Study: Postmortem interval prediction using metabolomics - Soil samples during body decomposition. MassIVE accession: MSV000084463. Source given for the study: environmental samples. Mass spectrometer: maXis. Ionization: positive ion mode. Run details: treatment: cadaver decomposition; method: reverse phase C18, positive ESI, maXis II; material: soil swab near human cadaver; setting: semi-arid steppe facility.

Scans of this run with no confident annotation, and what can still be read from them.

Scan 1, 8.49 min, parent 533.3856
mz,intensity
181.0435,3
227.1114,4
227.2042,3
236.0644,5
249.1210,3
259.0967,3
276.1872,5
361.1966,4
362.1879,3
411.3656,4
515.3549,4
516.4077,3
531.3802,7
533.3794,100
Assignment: Ion formula probably C30H54NaO6+. Another ion of the same compound would help confirm this.

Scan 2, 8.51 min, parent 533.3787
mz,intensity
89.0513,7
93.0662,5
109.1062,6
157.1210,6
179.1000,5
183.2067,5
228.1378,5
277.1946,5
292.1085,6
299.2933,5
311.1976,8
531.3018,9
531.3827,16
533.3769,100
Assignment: Ion formula probably C30H54NaO6+. Another ion of the same compound would help confirm this.

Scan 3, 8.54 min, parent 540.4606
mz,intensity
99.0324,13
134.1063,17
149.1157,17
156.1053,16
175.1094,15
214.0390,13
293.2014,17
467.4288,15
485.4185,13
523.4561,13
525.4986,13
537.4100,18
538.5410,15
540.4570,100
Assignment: Ion formula probably C32H62NO5+. Another ion of the same compound would help confirm this.

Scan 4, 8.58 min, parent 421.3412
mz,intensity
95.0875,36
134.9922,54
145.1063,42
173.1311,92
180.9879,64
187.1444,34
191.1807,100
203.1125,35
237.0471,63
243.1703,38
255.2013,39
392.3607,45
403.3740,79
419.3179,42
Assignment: Ion formula probably C30H45O+. A better scan would help confirm this. Some main peaks are unassigned, so the spectrum may be mixed.

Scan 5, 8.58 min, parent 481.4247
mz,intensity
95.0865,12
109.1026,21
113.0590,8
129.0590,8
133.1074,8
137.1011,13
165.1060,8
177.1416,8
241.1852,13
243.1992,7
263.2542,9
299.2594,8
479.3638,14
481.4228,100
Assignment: By mass alone: 109.1026 C8H13+, 95.0865 C7H11+.

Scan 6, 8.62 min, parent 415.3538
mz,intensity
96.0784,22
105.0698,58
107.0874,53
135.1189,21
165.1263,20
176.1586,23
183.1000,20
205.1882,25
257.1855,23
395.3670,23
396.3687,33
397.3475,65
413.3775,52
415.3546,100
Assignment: Losses from the precursor: H2O to 397.3475.

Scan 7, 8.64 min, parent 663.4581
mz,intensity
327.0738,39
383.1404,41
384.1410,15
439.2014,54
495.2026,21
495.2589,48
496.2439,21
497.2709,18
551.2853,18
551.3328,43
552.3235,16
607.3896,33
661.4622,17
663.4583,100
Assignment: Ion formula probably C42H64O4P+.

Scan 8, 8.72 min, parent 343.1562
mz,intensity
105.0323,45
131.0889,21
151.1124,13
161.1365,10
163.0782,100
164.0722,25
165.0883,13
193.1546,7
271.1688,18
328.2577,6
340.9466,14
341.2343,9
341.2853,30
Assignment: Ion formula probably C20H23O5+. A better scan would help confirm this. Some main peaks are unassigned, so the spectrum may be mixed.

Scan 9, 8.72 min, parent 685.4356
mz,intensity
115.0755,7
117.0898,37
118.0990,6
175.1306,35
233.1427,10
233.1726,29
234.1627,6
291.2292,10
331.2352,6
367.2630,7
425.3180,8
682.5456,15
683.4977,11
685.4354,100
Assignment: Ion formula probably C42H63NaO4P+. Another ion of the same compound would help confirm this.

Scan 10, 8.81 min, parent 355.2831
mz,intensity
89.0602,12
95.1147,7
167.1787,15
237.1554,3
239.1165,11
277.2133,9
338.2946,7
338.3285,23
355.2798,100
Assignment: By mass alone: 167.1787 C12H23+, 89.0602 C4H9O2+. Often a marker: 89.0602 (polyethylene glycol unit); isomers are possible.

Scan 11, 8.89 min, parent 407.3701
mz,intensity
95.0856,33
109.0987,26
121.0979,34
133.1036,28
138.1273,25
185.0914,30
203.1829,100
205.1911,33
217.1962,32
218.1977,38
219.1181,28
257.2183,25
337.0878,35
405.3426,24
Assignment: Ion formula probably C30H47+. A better scan would help confirm this.

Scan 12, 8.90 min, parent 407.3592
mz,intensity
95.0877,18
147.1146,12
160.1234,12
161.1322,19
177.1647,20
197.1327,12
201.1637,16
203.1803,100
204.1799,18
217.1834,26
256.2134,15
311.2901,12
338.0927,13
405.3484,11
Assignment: Candidate ion formulas, none certain: C25H47N2O2+ (score 0.09, explains 61%).

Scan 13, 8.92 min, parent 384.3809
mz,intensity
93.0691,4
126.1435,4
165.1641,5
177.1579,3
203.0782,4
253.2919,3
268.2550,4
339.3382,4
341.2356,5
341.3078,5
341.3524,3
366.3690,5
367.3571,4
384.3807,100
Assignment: Ion formula probably C24H50NO2+.

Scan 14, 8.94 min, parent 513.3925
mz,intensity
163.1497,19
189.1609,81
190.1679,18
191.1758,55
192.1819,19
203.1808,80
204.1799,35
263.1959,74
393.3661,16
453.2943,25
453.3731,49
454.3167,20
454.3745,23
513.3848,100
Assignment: Losses from the precursor: C3H9N to 454.3167, C2H4O2 to 453.3731. By mass alone: 163.1497 C12H19+.

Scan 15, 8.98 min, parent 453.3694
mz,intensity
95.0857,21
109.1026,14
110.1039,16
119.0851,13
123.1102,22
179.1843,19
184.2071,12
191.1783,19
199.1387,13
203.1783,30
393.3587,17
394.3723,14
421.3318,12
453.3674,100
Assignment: Ion formula probably C31H49O2+. A better scan would help confirm this.

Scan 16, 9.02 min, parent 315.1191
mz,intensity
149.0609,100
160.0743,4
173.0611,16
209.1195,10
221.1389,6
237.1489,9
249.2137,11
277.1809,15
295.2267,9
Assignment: [M+H]+ of C18H18O5, probably Diethylene glycol dibenzoate, O=C(OCCOCCOC(=O)c1ccccc1)c1ccccc1. A better scan would help confirm this. Estimated probability 0.83.
Chance of each structure for C18H18O5 [M+H]+: Diethylene glycol dibenzoate, O=C(OCCOCCOC(=O)c1ccccc1)c1ccccc1, p=0.83 | none of these, p=0.17
Assigned peaks: 149.0609 C9H9O2+ (*CCOC(=O)c1ccccc1) | 173.0611 C11H9O2+ loss of C7H10O3

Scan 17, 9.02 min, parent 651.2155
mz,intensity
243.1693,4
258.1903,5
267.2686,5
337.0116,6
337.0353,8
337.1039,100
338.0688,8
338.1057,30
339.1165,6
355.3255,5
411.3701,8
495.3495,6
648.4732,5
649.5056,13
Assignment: Ion formula probably C36H36NaO10+. A better scan would help confirm this. Estimated probability 0.81.
Assigned peaks: 243.1693 C15H24NaO+

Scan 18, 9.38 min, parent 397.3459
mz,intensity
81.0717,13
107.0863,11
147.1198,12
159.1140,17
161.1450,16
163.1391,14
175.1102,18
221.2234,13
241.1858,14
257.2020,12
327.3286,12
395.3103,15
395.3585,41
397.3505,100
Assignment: By mass alone: 107.0863 C8H11+, 81.0717 C6H9+.

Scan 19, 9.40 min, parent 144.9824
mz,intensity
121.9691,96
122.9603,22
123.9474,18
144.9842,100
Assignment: Composition C5H2N2NaS+; not identified further. A better scan would help confirm this. Some main peaks are unassigned, so the spectrum may be mixed.

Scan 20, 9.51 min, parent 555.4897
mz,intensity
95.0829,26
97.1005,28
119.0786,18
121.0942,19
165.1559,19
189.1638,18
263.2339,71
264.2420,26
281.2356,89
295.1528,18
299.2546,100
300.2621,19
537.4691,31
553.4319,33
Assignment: Ion formula probably C34H67O5+. A better scan would help confirm this. Some main peaks are unassigned, so the spectrum may be mixed.

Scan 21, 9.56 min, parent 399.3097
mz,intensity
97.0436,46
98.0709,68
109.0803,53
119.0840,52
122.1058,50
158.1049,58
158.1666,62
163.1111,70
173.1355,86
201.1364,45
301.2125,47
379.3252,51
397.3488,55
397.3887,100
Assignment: By mass alone: 158.1666 C8H20N3+.

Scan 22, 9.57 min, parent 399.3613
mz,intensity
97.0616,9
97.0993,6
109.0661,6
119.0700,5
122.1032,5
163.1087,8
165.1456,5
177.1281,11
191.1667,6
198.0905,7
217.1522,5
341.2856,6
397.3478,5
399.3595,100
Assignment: By mass alone: 119.0700 C5H11O3+, 97.0993 C7H13+.

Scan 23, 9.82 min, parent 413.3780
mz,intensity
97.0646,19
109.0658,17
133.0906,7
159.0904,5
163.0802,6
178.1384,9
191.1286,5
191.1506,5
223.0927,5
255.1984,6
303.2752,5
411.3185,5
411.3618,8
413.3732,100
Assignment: Ion formula probably C29H49O+. A better scan would help confirm this.

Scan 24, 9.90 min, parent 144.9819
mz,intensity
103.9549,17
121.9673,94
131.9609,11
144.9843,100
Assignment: Reads as inorganic or metal-containing ion. Estimated probability 0.80.

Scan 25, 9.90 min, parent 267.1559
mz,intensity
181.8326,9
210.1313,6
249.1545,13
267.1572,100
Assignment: Ion formula probably C15H23O4+. A better scan would help confirm this.

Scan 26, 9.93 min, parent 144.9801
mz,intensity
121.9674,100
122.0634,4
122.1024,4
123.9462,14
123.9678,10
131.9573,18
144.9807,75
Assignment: Ion formula probably C2H7ClO3P+. A better scan would help confirm this. Some main peaks are unassigned, so the spectrum may be mixed.

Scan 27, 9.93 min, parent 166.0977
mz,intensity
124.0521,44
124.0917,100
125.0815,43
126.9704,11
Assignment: Ion formula probably C8H12N3O+. A better scan would help confirm this.

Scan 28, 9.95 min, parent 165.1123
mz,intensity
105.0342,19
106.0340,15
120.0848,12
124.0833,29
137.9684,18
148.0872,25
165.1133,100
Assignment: Ion formula probably C8H13N4+. A better scan would help confirm this.

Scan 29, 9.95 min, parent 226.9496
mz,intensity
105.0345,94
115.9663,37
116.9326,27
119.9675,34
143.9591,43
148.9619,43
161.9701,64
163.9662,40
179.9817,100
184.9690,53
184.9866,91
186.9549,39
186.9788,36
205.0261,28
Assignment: Reads as inorganic or metal-containing ion. A better scan would help confirm this. Estimated probability 0.74.

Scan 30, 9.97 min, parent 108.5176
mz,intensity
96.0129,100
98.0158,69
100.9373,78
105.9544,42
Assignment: Reads as inorganic or metal-containing ion. A better scan would help confirm this. Estimated probability 0.70.

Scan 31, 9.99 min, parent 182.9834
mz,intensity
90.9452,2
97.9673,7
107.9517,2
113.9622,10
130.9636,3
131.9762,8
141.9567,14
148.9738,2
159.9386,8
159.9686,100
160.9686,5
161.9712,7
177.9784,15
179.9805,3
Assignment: Reads as inorganic or metal-containing ion. Estimated probability 0.80.
